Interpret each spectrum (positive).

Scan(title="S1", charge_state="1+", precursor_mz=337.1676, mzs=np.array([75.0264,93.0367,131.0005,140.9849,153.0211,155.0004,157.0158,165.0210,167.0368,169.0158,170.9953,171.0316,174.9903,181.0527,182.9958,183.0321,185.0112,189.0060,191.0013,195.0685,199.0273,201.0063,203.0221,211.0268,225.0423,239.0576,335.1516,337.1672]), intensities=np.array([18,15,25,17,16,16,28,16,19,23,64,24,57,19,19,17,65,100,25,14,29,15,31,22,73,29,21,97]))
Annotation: Likely metal adduct ion. Confidence 0.88. Elutes at 6.6 min.

Scan(title="S2", charge_state="1+", precursor_mz=452.3949, mzs=np.array([57.0704,71.0859,89.0598,90.0631,133.0863,134.0897,151.0967,177.1125,195.1235,239.1491,240.1524]), intensities=np.array([4,2,100,4,74,4,7,10,4,80,8]), label=["","","","","","","C6H15O4+","","","C10H23O6+",""])
Annotation: Likely CCCCCCCCCCCCCCOCCOCCOCCOCCOCCO or a close isomer (C24H50O6, [M+NH4]+). Class: Organooxygen compounds. Confidence 0.74. Elutes at 6.5 min.
Ranked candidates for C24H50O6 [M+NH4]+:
  CCCCCCCCCCCCCCOCCOCCOCCOCCOCCO, p=74%
  other, p=26%

Scan(title="S3", charge_state="1+", precursor_mz=764.5209, mzs=np.array([55.0548,57.0704,67.0546,69.0702,71.0859,79.0544,81.0702,83.0857,85.1013,86.0965,91.0543,91.8884,93.0699,95.0856,105.0701,107.0856,109.1014,117.0699,119.0860,123.1172,131.0859,141.0704,145.1016,146.9820,184.0739,282.2783,313.2740,623.5033]), intensities=np.array([5,21,13,7,9,13,13,7,8,26,12,8,11,21,7,4,8,6,5,4,8,4,7,16,100,4,6,6]), label=["C4H7+","C4H9+","C5H7+","C5H9+","C5H11+","C6H7+","C6H9+","C6H11+","C6H13+","C5H12N+","C7H7+","","C7H9+","C7H11+","C8H9+","C8H11+","C8H13+","C9H9+","C9H11+","","C10H11+","","C11H13+","","C5H15NO4P+","","C19H37O3+",""])
Annotation: Tentative composition C43H75NO8P+. Confidence 0.88. Elutes at 6.6 min.

Scan(title="S4", charge_state="1+", precursor_mz=350.3267, mzs=np.array([57.0704,71.0859,85.1013,86.0966,89.0598,90.0632,90.9766,107.0705,133.0863,151.0968,152.1002,184.0739,264.2688]), intensities=np.array([5,5,3,4,85,4,2,3,13,100,7,26,15]), label=["C4H9+","C5H11+","","","","","","","","C6H15O4+","","","C18H34N+ (CH10O4 lost)"])
Annotation: [M+NH4]+ of C19H40O4; a weak lead is 2-[2-(2-tridecoxyethoxy)ethoxy]ethanol, CCCCCCCCCCCCCOCCOCCOCCO or something close to it. Class: Organooxygen compounds. Confidence 0.55. Elutes at 6.2 min.
Ranked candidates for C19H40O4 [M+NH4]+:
  2-[2-(2-tridecoxyethoxy)ethoxy]ethanol, CCCCCCCCCCCCCOCCOCCOCCO, p=55%
  2-[2-[2-(11-methyldodecoxy)ethoxy]ethoxy]ethanol, CC(C)CCCCCCCCCCOCCOCCOCCO, p=7%
  other, p=38%

Scan(title="S5", charge_state="1+", precursor_mz=333.3000, mzs=np.array([67.0546,69.0701,71.0859,81.0701,89.0598,97.0649,101.0600,109.0650,113.0599,115.0754,128.9539,133.0864,140.9850,151.0966,155.0003,157.0160,170.9953,174.9902,183.0321,189.0060,203.0220,209.0109,223.0262,225.0420,265.0724,279.0890,329.1192,331.1354]), intensities=np.array([9,9,7,10,100,12,8,7,7,8,7,15,7,55,7,16,12,23,7,24,13,8,7,31,7,13,9,11]), label=["C5H7+","C5H9+","C5H11+","C6H9+","","C6H9O+","C5H9O2+","C7H9O+","C6H9O2+","C6H11O2+","","","","C6H15O4+","","","","","","","","","","","","","",""])
Annotation: [M+H]+ of C19H40O4; a weak lead is 2-[2-(2-tridecoxyethoxy)ethoxy]ethanol, CCCCCCCCCCCCCOCCOCCOCCO or something close to it. Class: Organooxygen compounds. Confidence 0.60. Elutes at 6.3 min.
Ranked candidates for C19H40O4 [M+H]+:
  2-[2-(2-tridecoxyethoxy)ethoxy]ethanol, CCCCCCCCCCCCCOCCOCCOCCO, p=60%
  other, p=40%

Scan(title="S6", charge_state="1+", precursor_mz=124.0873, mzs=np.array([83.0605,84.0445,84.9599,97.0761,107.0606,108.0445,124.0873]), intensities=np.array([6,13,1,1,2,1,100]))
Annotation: Tentative composition C6H10N3+. Elutes at 6.3 min.

Scan(title="S7", charge_state="1+", precursor_mz=408.3685, mzs=np.array([57.0704,89.0598,90.0631,107.0703,133.0863,134.0896,151.0967,177.1125,195.1233,196.1265]), intensities=np.array([3,90,5,7,47,4,8,8,100,10]), label=["","","","C4H11O3+","","","C6H15O4+","","C8H19O5+",""])
Annotation: [M+NH4]+ of C22H46O5; a weak lead is 2-[2-[2-(2-tetradecoxyethoxy)ethoxy]ethoxy]ethanol, CCCCCCCCCCCCCCOCCOCCOCCOCCO or something close to it. Class: Organooxygen compounds. Confidence 0.64. Elutes at 6.6 min.
Ranked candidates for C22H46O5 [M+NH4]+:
  2-[2-[2-(2-tetradecoxyethoxy)ethoxy]ethoxy]ethanol, CCCCCCCCCCCCCCOCCOCCOCCOCCO, p=64%
  other, p=36%

Scan(title="S8", charge_state="1+", precursor_mz=806.5670, mzs=np.array([57.0704,60.0813,67.0546,69.0702,71.0734,81.0701,83.0857,86.0966,87.0999,95.0855,109.1014,125.0002,146.9821,184.0738,185.0772,623.5002]), intensities=np.array([2,3,4,3,3,4,2,43,3,4,2,5,55,100,5,2]), label=["","","","","","C6H9+","","C5H12N+","","C7H11+","","C2H6O4P+","","C5H15NO4P+","",""])
Annotation: Likely the lipid PC 38:6 (C46H80NO8P, [M+H]+). Confidence 0.79. Elutes at 6.6 min.

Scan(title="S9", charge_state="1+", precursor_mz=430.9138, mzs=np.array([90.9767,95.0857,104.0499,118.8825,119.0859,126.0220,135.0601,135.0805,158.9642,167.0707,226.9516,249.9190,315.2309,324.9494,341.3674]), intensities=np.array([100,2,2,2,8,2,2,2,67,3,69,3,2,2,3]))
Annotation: Likely salt cluster ion: C6H6O12Na7+. Confidence 0.84. Elutes at 6.5 min.

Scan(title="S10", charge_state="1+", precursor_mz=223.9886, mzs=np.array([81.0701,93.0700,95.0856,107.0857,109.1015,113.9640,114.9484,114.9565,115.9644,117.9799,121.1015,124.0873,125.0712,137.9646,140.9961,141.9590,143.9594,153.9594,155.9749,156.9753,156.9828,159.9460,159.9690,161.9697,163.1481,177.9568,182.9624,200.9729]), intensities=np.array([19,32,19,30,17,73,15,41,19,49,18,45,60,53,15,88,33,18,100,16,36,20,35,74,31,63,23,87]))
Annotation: Likely inorganic or metal-containing ion. Confidence 0.65. Elutes at 6.6 min.

Scan(title="S11", charge_state="1+", precursor_mz=329.2478, mzs=np.array([67.0546,79.0545,81.0701,91.0543,93.0700,95.0856,98.9843,105.0701,107.0856,109.1014,117.0702,119.0858,121.1015,123.1171,131.0859,133.1016,135.1171,145.1015,147.1172,149.1327,159.1170,161.1325,163.1483,173.1329,175.1485,215.1796,311.2371,329.2477]), intensities=np.array([20,14,32,19,28,33,56,18,20,28,15,25,31,12,24,24,25,13,20,13,15,20,15,17,16,13,15,100]), label=["C5H7+","C6H7+","C6H9+","C7H7+","C7H9+","C7H11+","","C8H9+","C8H11+","C8H13+","C9H9+","C9H11+","C9H13+","C9H15+","C10H11+","C10H13+","C10H15+","C11H13+","C11H15+","C11H17+","C12H15+","C12H17+","C12H19+","C13H17+","C13H19+","C16H23+","C22H31O+ (H2O lost)","precursor"])
Annotation: Ion formula C22H33O2+; adduct and structure open. Class: Fatty Acyls. Confidence 1.00. Elutes at 6.5 min.

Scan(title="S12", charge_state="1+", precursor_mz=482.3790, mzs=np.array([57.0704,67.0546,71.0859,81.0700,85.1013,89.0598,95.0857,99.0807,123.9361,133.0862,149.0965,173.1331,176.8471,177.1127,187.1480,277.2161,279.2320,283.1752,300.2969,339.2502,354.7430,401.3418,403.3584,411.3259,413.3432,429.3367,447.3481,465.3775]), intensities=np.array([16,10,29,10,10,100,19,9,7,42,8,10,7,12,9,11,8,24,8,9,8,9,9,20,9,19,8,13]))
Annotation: Small ions: 173.1331 C13H17+, 149.0965 C10H13O+, 133.0862 C6H13O3+, 99.0807 C6H11O+, 95.0857 C7H11+, 89.0598 C4H9O2+, 85.1013 C6H13+, 81.0700 C6H9+, 71.0859 C5H11+, 67.0546 C5H7+, 57.0704 C4H9+. Commonly read as 133.0862 (polyethylene glycol unit), 89.0598 (polyethylene glycol unit), though other structures fit. No formula scored well. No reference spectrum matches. Elutes at 6.3 min.

Scan(title="S13", charge_state="1+", precursor_mz=283.2635, mzs=np.array([55.0547,57.0340,57.0704,67.0546,69.0702,71.0495,80.9480,81.0701,83.0857,85.0649,93.0699,95.0856,97.0650,97.1014,99.0804,107.0857,109.1015,111.1168,113.0960,121.1016,123.1171,135.1171,145.1510,149.0191,225.0788,242.1053,243.1133,283.2633]), intensities=np.array([19,9,19,20,41,9,10,42,28,7,9,52,9,29,10,14,38,9,7,10,13,10,7,8,11,13,11,100]), label=["C4H7+","C3H5O+","C4H9+","C5H7+","C5H9+","C4H7O+","","C6H9+","C6H11+","C5H9O+","C7H9+","C7H11+","C6H9O+","C7H13+","C6H11O+","C8H11+","C8H13+","C8H15+","C7H13O+","C9H13+","C9H15+","C10H15+","","","","","","precursor"])
Annotation: Ion C18H35O2+, likely [M+H]+ of C18H34O2; structure open. Confidence 0.79. Elutes at 6.3 min.

Scan(title="S14", charge_state="1+", precursor_mz=364.3425, mzs=np.array([57.0704,71.0859,89.0598,90.0631,107.0705,133.0864,151.0967,152.1001,184.0739,262.2534]), intensities=np.array([2,2,83,4,4,14,100,7,7,2]), label=["","","","","","","C6H15O4+","","",""])
Annotation: [M+NH4]+ of C20H42O4; a weak lead is 2-[2-(2-tetradecoxyethoxy)ethoxy]ethanol, CCCCCCCCCCCCCCOCCOCCOCCO or something close to it. Class: Organooxygen compounds. Confidence 0.59. Elutes at 6.6 min.
Ranked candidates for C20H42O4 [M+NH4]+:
  2-[2-(2-tetradecoxyethoxy)ethoxy]ethanol, CCCCCCCCCCCCCCOCCOCCOCCO, p=59%
  other, p=41%

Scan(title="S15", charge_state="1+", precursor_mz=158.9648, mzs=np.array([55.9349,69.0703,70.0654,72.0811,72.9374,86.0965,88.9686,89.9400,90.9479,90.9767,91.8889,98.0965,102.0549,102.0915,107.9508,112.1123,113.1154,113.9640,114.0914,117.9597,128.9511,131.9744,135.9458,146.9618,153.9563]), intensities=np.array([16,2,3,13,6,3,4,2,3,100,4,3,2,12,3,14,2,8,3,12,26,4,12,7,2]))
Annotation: Likely inorganic or metal-containing ion. Confidence 0.80. Elutes at 6.3 min.

Scan(title="S16", charge_state="1+", precursor_mz=313.2741, mzs=np.array([57.0341,57.0704,67.0547,68.0877,69.0703,71.0859,81.0701,83.0858,85.1013,89.0598,95.0856,97.1013,109.0878,109.1016,119.8536,121.1017,124.1203,168.8129,229.0116,257.2464,265.0976,273.0095,297.2791,301.0479,313.2740]), intensities=np.array([13,56,10,6,12,35,21,21,17,9,39,13,5,11,6,9,5,6,6,8,6,6,16,6,100]), label=["C3H5O+","C4H9+","C5H7+","","C5H9+","C5H11+","C6H9+","C6H11+","C6H13+","","C7H11+","C7H13+","","C8H13+","","C9H13+","","","","","","","","","precursor"])
Annotation: Likely the lipid MG 16:0 (C19H38O4, [M+H-H2O]+). Confidence 0.81. Elutes at 6.5 min.

Scan(title="S17", charge_state="1+", precursor_mz=166.0978, mzs=np.array([59.0609,83.0607,84.9599,91.8893,102.9704,107.0493,107.0605,107.0857,115.9643,116.9720,120.0811,121.0846,121.1016,124.0873,125.0714,125.0825,125.0906,125.1076,126.9722,139.1235,148.0872,149.0712,149.0904,166.0977]), intensities=np.array([5,9,41,6,4,3,14,3,7,3,38,3,2,100,14,7,8,6,3,3,20,4,2,41]), label=["C2H7N2+","C4H7N2+ (C4H5NO lost)","","","","","C6H7N2+ (C2H5NO lost)","","","","","","","C6H10N3+ (C2H2O lost)","C6H9N2O+ (C2H3N lost)","","","","","","C8H10N3+ (H2O lost)","C8H9N2O+ (NH3 lost)","","precursor"])
Annotation: Ion C8H12N3O+, likely [M+H]+ of C8H11N3O; structure open. Confidence 0.73. Elutes at 6.4 min.

Scan(title="S18", charge_state="1+", precursor_mz=413.3052, mzs=np.array([57.0704,64.9779,69.0703,76.0395,81.0700,83.0857,90.9766,91.8878,95.0856,97.0649,97.1013,107.0857,109.1013,119.0859,121.1014,123.1172,135.1174,147.1169,161.0964,163.1483,173.0964,175.1122,181.1590,199.1699,277.2158,367.2993,395.2944,413.3054]), intensities=np.array([10,8,7,7,16,7,11,7,26,12,10,11,15,7,14,8,31,8,12,24,8,14,10,14,30,10,20,100]), label=["C4H9+","","C5H9+","","C6H9+","C6H11+","","","C7H11+","C6H9O+","C7H13+","C8H11+","C8H13+","C9H11+","C9H13+","C9H15+","C10H15+","C11H15+","C11H13O+","C12H19+","C12H13O+","C12H15O+","C12H21O+","C12H23O2+","C18H29O2+","C26H39O+ (CH2O2 lost)","C27H39O2+ (H2O lost)","precursor"])
Annotation: Ion C27H41O3+, likely [M+H]+ of C27H40O3; structure open. Confidence 0.90. Elutes at 6.3 min.
Ranked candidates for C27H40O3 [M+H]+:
  CC(CCCC(C)C1CCC2C3C=CC4=CC(=O)CCC4(C)C3CCC12C)C(=O)O (in silico), p=15%
  COC(=O)CCCCC(C)C1CCC2C3C=CC4=CC(=O)CCC4(C)C3CCC12C, p=4%
  other, p=81%

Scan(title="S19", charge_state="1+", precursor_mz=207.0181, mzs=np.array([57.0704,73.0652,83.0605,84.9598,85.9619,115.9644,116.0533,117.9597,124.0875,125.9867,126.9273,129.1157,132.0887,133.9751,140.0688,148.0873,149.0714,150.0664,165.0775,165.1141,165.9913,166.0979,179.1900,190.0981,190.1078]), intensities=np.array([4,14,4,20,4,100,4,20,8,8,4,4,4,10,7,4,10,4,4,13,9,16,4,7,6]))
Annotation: Likely inorganic or metal-containing ion. A better scan would help confirm this. Confidence 0.78. Elutes at 6.4 min.

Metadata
Source: Homo sapiens
Mass spectrometer: Q Exactive
Study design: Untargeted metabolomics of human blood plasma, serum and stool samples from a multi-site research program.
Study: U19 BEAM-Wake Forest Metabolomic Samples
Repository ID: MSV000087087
